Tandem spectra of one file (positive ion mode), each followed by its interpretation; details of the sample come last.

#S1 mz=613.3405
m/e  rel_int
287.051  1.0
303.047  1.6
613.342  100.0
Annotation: [M+Na]+ of C26H54O14; best candidate, uncertain: HO-PEG13-OH, OCCOCCOCCOCCOCCOCCOCCOCCOCCOCCOCCOCCOCCO. Likely class: Organooxygen compounds. Another ion of the same compound would help confirm this. Observed at 4.1 min.

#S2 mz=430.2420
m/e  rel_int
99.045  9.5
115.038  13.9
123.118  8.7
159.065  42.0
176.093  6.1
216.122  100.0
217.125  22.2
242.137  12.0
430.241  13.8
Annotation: [M+H]+ of C21H35NO8, probably COC(=O)CCC(=O)OCCN1C(C)(C)CC(OC(=O)CCC(=O)OC)CC1(C)C. Likely class: Carboxylic acids and derivatives. Observed at 4.2 min.
Peak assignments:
430.241: precursor
242.137: C12H20NO4+ (loss of C9H16O4)
216.122: C10H18NO4+
176.093: C7H14NO4+
159.065: C7H11O4+ (*CCOC(=O)CCC(=O)OC)
123.118: C9H15+
115.038: C5H7O3+ (*C(=O)CCC(=O)OC)
99.045: C5H7O2+
Chance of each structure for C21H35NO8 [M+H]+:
COC(=O)CCC(=O)OCCN1C(C)(C)CC(OC(=O)CCC(=O)OC)CC1(C)C 0.78
something else 0.22

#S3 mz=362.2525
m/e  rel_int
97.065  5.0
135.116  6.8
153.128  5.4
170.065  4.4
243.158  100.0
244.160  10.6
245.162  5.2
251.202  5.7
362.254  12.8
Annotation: Ranked ion formulas (unconfirmed): C18H36NO6+ (score 0.61, explains 88%). If C18H36NO6+: fragment formulas: 251.202 C16H27O2+, 243.158 C13H23O4+, 170.065 C4H12NO6+, 153.128 C10H17O+, 135.116 C10H15+, 97.065 C6H9O+. Observed at 4.7 min.

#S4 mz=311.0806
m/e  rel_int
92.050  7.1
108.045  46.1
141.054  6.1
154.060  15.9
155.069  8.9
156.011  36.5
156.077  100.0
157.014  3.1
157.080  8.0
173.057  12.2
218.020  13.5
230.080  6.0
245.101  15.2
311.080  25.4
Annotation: [M+H]+ of C12H14N4O4S, probably Sulfadimethoxine, COc1cc(NS(=O)(=O)c2ccc(N)cc2)nc(OC)n1. Likely class: Benzene and substituted derivatives. Observed at 4.8 min.
Peak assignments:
311.080: precursor
245.101: C12H13N4O2+ (loss of H2O2S)
173.057: C6H9N2O4+ (loss of C6H6N2S)
156.077: C6H10N3O2+ (*Nc1cc(OC)nc(OC)n1)
156.011: C6H6NO2S+ (*S(=O)(=O)c1ccc(N)cc1)
154.060: C6H8N3O2+ (*Nc1cc(OC)nc(OC)n1)
141.054: C7H9O3+ (loss of C5H6N4OS)
108.045: C6H6NO+
92.050: C6H6N+ (*c1ccc(N)cc1)
Chance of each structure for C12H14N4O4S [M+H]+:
Sulfadimethoxine, COc1cc(NS(=O)(=O)c2ccc(N)cc2)nc(OC)n1 0.78
sulphamoprine, COc1cc(OC)nc(NS(=O)(=O)c2ccc(N)cc2)n1 0.09
Sulfadoxine, COc1ncnc(NS(=O)(=O)c2ccc(N)cc2)c1OC 0.05
something else 0.08

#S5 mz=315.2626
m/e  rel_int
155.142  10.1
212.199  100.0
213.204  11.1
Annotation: [M+H]+ of C17H34N2O3; best candidate, uncertain: 2-[3-(decanoylamino)propyl-dimethylazaniumyl]acetate, CCCCCCCCCC(=O)NCCC[N+](C)(C)CC(=O)[O-]. Observed at 5.5 min.
Peak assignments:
212.199: C13H26NO+ (loss of C4H9NO2)
155.142: C10H19O+ (loss of C7H16N2O2)
Chance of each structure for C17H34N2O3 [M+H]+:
2-[3-(decanoylamino)propyl-dimethylazaniumyl]acetate, CCCCCCCCCC(=O)NCCC[N+](C)(C)CC(=O)[O-] 0.54
something else 0.46

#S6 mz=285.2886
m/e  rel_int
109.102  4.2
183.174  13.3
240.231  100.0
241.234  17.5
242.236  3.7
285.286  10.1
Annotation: Likely N-[3-(Dimethylamino)propyl]dodecanamide, CCCCCCCCCCCC(=O)NCCCN(C)C or a close isomer (C17H36N2O, [M+H]+). Likely class: Fatty Acyls. Observed at 6.4 min.
Peak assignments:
285.286: precursor
240.231: C15H30NO+ (loss of C2H7N)
183.174: C12H23O+ (loss of C5H14N2)
109.102: C8H13+ (loss of C9H24N2O)
Chance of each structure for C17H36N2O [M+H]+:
N-[3-(Dimethylamino)propyl]dodecanamide, CCCCCCCCCCCC(=O)NCCCN(C)C 0.90
something else 0.10

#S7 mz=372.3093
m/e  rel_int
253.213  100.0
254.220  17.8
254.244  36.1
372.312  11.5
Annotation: C21H42NO4+; most likely C21H42NO4 as [M]+. No structure assigned. This scan alone may not settle the call. Observed at 7.0 min.
Peak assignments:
372.312: precursor
253.213: C16H29O2+ (loss of C5H13NO2)
Chance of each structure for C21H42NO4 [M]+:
CCCCCCCCCCCC(CC(=O)OCC[N+](C)(C)C)OC(C)=O (in silico) 0.11
something else 0.89

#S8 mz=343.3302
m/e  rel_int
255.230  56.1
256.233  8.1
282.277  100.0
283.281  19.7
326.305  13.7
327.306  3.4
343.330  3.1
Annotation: C20H43N2O2+; most likely C20H42N2O2 as [M+H]+. No structure assigned. Observed at 7.7 min.
Peak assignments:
343.330: precursor
326.305: C20H40NO2+ (loss of NH3)
282.277: C18H36NO+ (loss of C2H7NO)
255.230: C16H31O2+ (loss of C4H12N2)
Chance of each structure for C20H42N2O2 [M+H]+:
N-[2-(2-hydroxyethylamino)ethyl]hexadecanamide, CCCCCCCCCCCCCCCC(=O)NCCNCCO 0.30
CCCCCCCCCCCCCCCC(=O)N(CCN)CCO (in silico) 0.09
something else 0.61

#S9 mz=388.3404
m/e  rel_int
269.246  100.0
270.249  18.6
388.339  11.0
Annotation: C22H46NO4+; most likely C22H46NO4 as [M]+. No structure assigned. Observed at 7.8 min.
Peak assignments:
388.339: precursor
269.246: C17H33O2+ (loss of C5H13NO2)
Chance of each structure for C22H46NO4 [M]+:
CCCCCCCCCCCCCCC(=O)OCC[N+](C)(CCO)CCO (in silico) 0.14
CCCCCCCCCCCCCC(=O)OCCC[N+](C)(C)CC(O)CO (in silico) 0.03
CCCCCCCCCCCCCC(=O)OCCC[N+](C)(CCO)CCO (in silico) 0.03
something else 0.80

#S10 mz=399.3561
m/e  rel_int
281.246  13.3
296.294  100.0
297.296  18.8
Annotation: Likely pendecamaine, CCCCCCCCCCCCCCCC(=O)NCCC[N+](C)(C)CC(=O)[O-] or a close isomer (C23H46N2O3, [M+H]+). Likely class: Carboxylic acids and derivatives. Observed at 7.8 min.
Peak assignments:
296.294: C19H38NO+ (loss of C4H9NO2)
281.246: C18H33O2+ (loss of C5H14N2O)
Chance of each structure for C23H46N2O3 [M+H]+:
pendecamaine, CCCCCCCCCCCCCCCC(=O)NCCC[N+](C)(C)CC(=O)[O-] 0.80
something else 0.20

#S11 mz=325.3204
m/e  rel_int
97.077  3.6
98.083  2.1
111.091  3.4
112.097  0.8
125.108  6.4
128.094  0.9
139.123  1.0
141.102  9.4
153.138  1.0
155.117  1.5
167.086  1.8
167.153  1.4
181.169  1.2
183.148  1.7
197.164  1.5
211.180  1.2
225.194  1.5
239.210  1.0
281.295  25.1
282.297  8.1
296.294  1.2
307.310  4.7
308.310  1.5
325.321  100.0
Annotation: C20H41N2O+; most likely C20H40N2O as [M+H]+. No structure assigned. Observed at 7.8 min.
Peak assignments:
325.321: precursor
307.310: C20H39N2+ (loss of H2O)
296.294: C19H38NO+ (loss of CH3N)
281.295: C18H37N2+ (loss of C2H4O)
225.194: C13H25N2O+ (loss of C7H16)
211.180: C12H23N2O+ (loss of C8H18)
197.164: C11H21N2O+ (loss of C9H20)
183.148: C10H19N2O+ (loss of C10H22)
181.169: C11H21N2+ (loss of C9H20O)
167.153: C10H19N2+ (loss of C10H22O)
155.117: C8H15N2O+ (loss of C12H26)
141.102: C7H13N2O+ (loss of C13H28)
125.108: C7H13N2+
111.091: C6H11N2+
97.077: C5H9N2+
Chance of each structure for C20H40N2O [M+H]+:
2-(2-pentadecyl-4,5-dihydroimidazol-1-yl)ethanol, CCCCCCCCCCCCCCCC1=NCCN1CCO 0.15
something else 0.85

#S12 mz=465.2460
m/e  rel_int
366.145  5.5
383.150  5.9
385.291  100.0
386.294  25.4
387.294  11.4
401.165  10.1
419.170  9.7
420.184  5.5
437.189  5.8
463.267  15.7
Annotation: Tentatively CCCCCCCCCCCCOCCOCCOCCOCCOS(=O)(=O)O or a related isomer (C20H42O8S, [M+Na]+). Observed at 8.1 min.
Peak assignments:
385.291: C20H42NaO5+ (loss of SO3)
Chance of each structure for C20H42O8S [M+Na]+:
CCCCCCCCCCCCOCCOCCOCCOCCOS(=O)(=O)O 0.65
something else 0.35

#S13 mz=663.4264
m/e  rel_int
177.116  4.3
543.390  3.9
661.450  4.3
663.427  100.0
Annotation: Ion formula probably C32H64NaO12+. This scan alone may not settle the call. Observed at 8.3 min.

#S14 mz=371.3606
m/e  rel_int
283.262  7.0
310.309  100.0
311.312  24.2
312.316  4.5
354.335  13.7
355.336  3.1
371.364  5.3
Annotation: C22H47N2O2+; most likely C22H46N2O2 as [M+H]+. No structure assigned. Observed at 8.3 min.
Peak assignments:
371.364: precursor
354.335: C22H44NO2+ (loss of NH3)
310.309: C20H40NO+ (loss of C2H7NO)
283.262: C18H35O2+ (loss of C4H12N2)
Chance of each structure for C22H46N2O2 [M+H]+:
N-[2-(2-hydroxyethylamino)ethyl]octadecanamide, CCCCCCCCCCCCCCCCCC(=O)NCCNCCO 0.30
N-(2-aminoethyl)-N-(2-hydroxyethyl)octadecanamide, CCCCCCCCCCCCCCCCCC(=O)N(CCN)CCO 0.03
something else 0.67

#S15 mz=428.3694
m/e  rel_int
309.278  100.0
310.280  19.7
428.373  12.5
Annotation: Tentatively CCCCCCCCC=CCCCCCCCC(=O)OCC[N+](C)(CCO)CCO or a related isomer (C25H50NO4, [M]+). Observed at 8.4 min.
Peak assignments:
428.373: precursor
309.278: C20H37O2+ (loss of C5H13NO2)
Chance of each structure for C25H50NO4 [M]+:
CCCCCCCCC=CCCCCCCCC(=O)OCC[N+](C)(CCO)CCO 0.59
something else 0.41

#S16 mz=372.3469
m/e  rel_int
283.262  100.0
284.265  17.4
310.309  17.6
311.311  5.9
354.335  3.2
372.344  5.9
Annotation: C22H46NO3+; most likely C22H45NO3 as [M+H]+. No structure assigned. Observed at 8.4 min.
Peak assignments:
372.344: precursor
310.309: C20H40NO+ (loss of C2H6O2)
283.262: C18H35O2+ (loss of C4H11NO)
Chance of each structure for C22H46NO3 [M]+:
2-hexadecanoyloxyethyl-(2-hydroxyethyl)-dimethylazanium, CCCCCCCCCCCCCCCC(=O)OCC[N+](C)(C)CCO 0.11
something else 0.89

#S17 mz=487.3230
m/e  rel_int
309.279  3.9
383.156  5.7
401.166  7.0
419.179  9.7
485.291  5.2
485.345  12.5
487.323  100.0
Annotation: Ion formula probably C24H48NaO8+. This scan alone may not settle the call. Observed at 8.4 min.

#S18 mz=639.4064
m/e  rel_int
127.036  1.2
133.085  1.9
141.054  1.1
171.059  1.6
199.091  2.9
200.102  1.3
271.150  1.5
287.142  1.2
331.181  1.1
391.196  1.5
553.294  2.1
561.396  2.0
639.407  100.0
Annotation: Ion formula probably C35H59O10+. This scan alone may not settle the call. Observed at 8.4 min.
Peak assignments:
639.407: precursor
553.294: C29H45O10+ (loss of C6H14)
391.196: C18H31O9+
287.142: C21H19O+
271.150: C21H19+
141.054: C7H9O3+
Chance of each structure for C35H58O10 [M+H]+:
CCCCCCC1C(=O)OC(C)C(O)C=CC=CC=CC=CC=C(C)C(O)CC(O)CC(O)CC(O)CC(O)CC(O)CC1O 0.31
something else 0.69

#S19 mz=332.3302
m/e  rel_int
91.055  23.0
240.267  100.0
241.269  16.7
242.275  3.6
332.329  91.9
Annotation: Tentatively dodecyl-[(4-ethylphenyl)methyl]-dimethylazanium, CCCCCCCCCCCC[N+](C)(C)Cc1ccc(CC)cc1 or a related isomer (C23H42N, [M]+). This scan alone may not settle the call. Observed at 8.4 min.
Peak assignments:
332.329: precursor
240.267: C16H34N+ (loss of C7H8)
91.055: C7H7+
Chance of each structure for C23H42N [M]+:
dodecyl-[(4-ethylphenyl)methyl]-dimethylazanium, CCCCCCCCCCCC[N+](C)(C)Cc1ccc(CC)cc1 0.54
something else 0.46

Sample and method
Species named by the depositors: Homo sapiens
Mass spectrometer: maXis
Preparation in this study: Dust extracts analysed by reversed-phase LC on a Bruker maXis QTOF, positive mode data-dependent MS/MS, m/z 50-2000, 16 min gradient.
Material: child mattress dust
Health: no asthma
Project: Mattress Dust
MassIVE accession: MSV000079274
